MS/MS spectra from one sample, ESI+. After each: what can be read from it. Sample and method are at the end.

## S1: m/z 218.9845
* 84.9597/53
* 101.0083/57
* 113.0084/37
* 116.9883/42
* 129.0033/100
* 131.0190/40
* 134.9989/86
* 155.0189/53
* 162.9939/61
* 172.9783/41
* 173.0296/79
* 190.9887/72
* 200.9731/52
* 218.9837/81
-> Tentative composition C11H4ClO3+. Another ion of the same compound would help confirm this. Much of the strong signal is not assigned to this ion. tR 43 s.

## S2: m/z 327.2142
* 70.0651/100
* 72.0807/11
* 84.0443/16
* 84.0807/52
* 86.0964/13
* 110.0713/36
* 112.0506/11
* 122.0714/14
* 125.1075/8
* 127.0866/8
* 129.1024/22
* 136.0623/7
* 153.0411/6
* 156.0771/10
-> Tentative composition C14H27N6O3+. Another ion of the same compound would help confirm this. tR 66 s.
Peaks: 70.0651: C4H8N+; 72.0807: C4H10N+; 84.0443: C4H6NO+; 84.0807: C5H10N+; 86.0964: C5H12N+; 110.0713: C5H8N3+; 112.0506: C4H6N3O+; 122.0714: C6H8N3+; 125.1075: C7H13N2+; 127.0866: C6H11N2O+; 129.1024: C6H13N2O+; 136.0623: C5H6N5+; 153.0411: C5H5N4O2+; 156.0771: C6H10N3O2+

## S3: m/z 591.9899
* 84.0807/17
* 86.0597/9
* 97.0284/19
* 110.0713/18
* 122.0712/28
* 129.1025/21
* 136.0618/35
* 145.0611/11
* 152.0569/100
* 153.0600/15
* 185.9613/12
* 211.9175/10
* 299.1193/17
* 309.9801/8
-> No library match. No formula scored well. By mass alone: 145.0611 C5H9N2O3+, 136.0618 C5H6N5+, 129.1025 C6H13N2O+, 122.0712 C6H8N3+, 110.0713 C5H8N3+, 97.0284 C5H5O2+, 86.0597 C4H8NO+, 84.0807 C5H10N+. Often a marker: 136.0618 (protonated adenine), 110.0713 (histidine immonium), 84.0807 (lysine or pipecolate immonium); isomers are possible. tR 52 s.

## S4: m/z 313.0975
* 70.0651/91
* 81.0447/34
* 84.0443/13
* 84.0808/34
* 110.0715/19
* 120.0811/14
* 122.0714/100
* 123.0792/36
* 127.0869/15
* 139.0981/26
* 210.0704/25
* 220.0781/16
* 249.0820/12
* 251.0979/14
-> Tentative composition C12H17N4O4S+. Another ion of the same compound would help confirm this. tR 70 s.
Peaks: 70.0651: C4H8N+; 81.0447: C4H5N2+; 84.0443: C4H6NO+; 84.0808: C5H10N+; 110.0715: C5H8N3+; 120.0811: C8H10N+; 122.0714: C6H8N3+; 123.0792: C6H9N3+•; 127.0869: C6H11N2O+; 139.0981: C6H11N4+; 210.0704: C9H12N3OS+; 220.0781: C10H12N4S+•

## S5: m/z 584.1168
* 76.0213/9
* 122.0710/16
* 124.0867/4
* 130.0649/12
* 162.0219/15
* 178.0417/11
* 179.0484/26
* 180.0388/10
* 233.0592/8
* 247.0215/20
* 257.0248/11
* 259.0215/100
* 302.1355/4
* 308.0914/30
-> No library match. No formula scored well. By mass alone: 130.0649 C9H8N+, 122.0710 C6H8N3+. tR 97 s.

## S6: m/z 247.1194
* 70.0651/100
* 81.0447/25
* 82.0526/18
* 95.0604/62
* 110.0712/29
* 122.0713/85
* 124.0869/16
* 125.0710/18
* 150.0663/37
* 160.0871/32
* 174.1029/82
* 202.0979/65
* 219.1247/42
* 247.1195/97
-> Ion C12H15N4O2+, likely [M+H]+ of C12H14N4O2; structure open. Likely class: Carboxylic acids and derivatives. tR 84 s.
Peaks: 70.0651: C4H8N+; 81.0447: C4H5N2+; 95.0604: C5H7N2+; 110.0712: C5H8N3+; 122.0713: C6H8N3+; 124.0869: C6H10N3+; 125.0710: C6H9N2O+; 150.0663: C7H8N3O+ (C5H7NO lost); 160.0871: C9H10N3+ (C3H5NO2 lost); 174.1029: C10H12N3+ (C2H3NO2 lost); 202.0979: C11H12N3O+ (CH3NO lost); 219.1247: C11H15N4O+ (CO lost); 247.1195: C12H15N4O2+ (precursor)

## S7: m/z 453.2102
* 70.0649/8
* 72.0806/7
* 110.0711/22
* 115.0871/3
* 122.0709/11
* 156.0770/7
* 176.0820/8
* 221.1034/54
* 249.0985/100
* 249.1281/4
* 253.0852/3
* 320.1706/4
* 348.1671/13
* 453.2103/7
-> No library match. Candidate ion formulas, none certain: C19H29N6O7+ 0.18. By mass alone: 156.0770 C6H10N3O2+, 122.0709 C6H8N3+, 110.0711 C5H8N3+, 72.0806 C4H10N+, 70.0649 C4H8N+. Often a marker: 110.0711 (histidine immonium); isomers are possible. tR 85 s.

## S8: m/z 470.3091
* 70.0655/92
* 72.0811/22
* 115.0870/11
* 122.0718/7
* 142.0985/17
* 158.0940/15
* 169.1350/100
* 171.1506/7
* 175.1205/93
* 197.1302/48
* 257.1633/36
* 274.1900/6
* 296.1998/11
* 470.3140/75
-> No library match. No formula scored well. By mass alone: 115.0870 C5H11N2O+, 72.0811 C4H10N+, 70.0655 C4H8N+. Often a marker: 70.0655 (proline immonium); isomers are possible. tR 87 s.

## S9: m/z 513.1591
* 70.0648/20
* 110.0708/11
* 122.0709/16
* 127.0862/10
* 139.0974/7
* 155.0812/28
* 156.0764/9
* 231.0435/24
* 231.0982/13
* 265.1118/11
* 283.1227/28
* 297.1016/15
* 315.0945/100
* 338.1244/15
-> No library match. No formula scored well. By mass alone: 156.0764 C6H10N3O2+, 139.0974 C6H11N4+, 122.0709 C6H8N3+, 110.0708 C5H8N3+, 70.0648 C4H8N+. Often a marker: 70.0648 (proline immonium); isomers are possible. tR 80 s.

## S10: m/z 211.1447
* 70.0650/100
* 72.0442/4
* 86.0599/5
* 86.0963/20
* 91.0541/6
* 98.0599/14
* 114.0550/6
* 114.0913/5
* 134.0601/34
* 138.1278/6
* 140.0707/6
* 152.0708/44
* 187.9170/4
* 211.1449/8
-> Tentatively Cyclo(proline-leucine), CC(C)CC1NC(=O)C2CCCN2C1=O or a related isomer (C11H18N2O2, [M+H]+). Likely class: Carboxylic acids and derivatives. tR 83 s.
Peaks: 70.0650: C4H8N+; 72.0442: C3H6NO+; 86.0599: C4H8NO+; 86.0963: C5H12N+; 91.0541: C7H7+; 98.0599: C5H8NO+; 114.0550: C5H8NO2+ (C6H11N lost); 114.0913: C6H12NO+ (C5H7NO lost); 134.0601: C8H8NO+ (C3H11NO lost); 138.1278: C9H16N+ (C2H3NO2 lost); 140.0707: C7H10NO2+ (C4H9N lost); 152.0708: C8H10NO2+ (C3H9N lost); 211.1449: C11H19N2O2+ (precursor)
Candidates for C11H18N2O2 [M+H]+, with the chance of each: 0.33 Cyclo(proline-leucine), CC(C)CC1NC(=O)C2CCCN2C1=O; 0.67 something else

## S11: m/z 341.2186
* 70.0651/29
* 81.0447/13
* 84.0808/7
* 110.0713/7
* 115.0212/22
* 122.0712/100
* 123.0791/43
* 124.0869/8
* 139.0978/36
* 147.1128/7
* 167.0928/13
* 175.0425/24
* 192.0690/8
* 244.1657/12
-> Tentative composition C16H29N4O4+. tR 86 s.
Peaks: 70.0651: C4H8N+; 81.0447: C4H5N2+; 84.0808: C5H10N+; 110.0713: C5H8N3+; 122.0712: C6H8N3+; 123.0791: C6H9N3+•; 124.0869: C6H10N3+; 139.0978: C6H11N4+; 147.1128: C6H15N2O2+; 167.0928: C7H11N4O+; 244.1657: C11H22N3O3+ (C5H7NO lost)

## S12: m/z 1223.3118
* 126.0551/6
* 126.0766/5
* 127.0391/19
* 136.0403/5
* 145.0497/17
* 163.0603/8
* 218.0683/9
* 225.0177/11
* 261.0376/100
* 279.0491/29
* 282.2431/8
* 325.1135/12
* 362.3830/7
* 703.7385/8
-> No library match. No formula scored well. By mass alone: 163.0603 C6H11O5+, 145.0497 C6H9O4+, 127.0391 C6H7O3+, 126.0551 C6H8NO2+. tR 51 s.

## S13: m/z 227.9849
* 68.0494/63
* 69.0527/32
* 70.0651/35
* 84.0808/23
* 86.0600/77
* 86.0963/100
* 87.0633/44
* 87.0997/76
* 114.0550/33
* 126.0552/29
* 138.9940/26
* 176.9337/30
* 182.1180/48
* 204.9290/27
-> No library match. No formula scored well. tR 41 s.

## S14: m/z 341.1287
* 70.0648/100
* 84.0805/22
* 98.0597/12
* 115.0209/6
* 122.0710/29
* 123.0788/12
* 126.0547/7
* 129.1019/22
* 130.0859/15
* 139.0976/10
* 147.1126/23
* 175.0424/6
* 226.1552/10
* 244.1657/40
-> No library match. No formula scored well. By mass alone: 147.1126 C6H15N2O2+, 139.0976 C6H11N4+, 126.0547 C6H8NO2+, 122.0710 C6H8N3+, 84.0805 C5H10N+, 70.0648 C4H8N+. Often a marker: 84.0805 (lysine or pipecolate immonium), 70.0648 (proline immonium); isomers are possible. tR 56 s.

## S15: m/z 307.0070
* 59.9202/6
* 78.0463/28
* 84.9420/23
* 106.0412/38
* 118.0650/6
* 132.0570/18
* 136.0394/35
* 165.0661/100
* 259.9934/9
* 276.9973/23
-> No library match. Candidate ion formulas, none certain: C11H13Cl2N2O2S+ 0.30; C13H12BrN2O2+ 0.11. tR 38 s.

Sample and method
Organism: Escherichia coli
Instrument: Orbitrap ID-X
Sample: extract: XAD resin; method: Orbitrap ID-X LC-MS/MS
Project: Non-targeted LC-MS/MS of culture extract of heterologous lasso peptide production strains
